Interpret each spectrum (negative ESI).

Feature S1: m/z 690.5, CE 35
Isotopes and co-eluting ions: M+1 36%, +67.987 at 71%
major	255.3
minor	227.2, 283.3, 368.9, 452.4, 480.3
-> Ion formula probably C37H73NO8P-. This scan alone may not settle the call. It comes off at 73.8 min.

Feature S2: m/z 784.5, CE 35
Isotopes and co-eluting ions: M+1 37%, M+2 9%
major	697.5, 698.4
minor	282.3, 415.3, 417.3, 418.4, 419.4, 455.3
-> Ion formula probably C42H75NO10P-. It comes off at 74.1 min.

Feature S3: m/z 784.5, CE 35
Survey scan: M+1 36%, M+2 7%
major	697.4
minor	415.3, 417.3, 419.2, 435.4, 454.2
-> Ion formula probably C42H75NO10P-. It comes off at 74.2 min.

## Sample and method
Listed for the study as a whole: food metagenome, blank sample
Acquired on: LTQ-FT (Thermo Fisher Scientific)
Sample metadata: organism: food metagenome; food: Cheeses (processed)
Study: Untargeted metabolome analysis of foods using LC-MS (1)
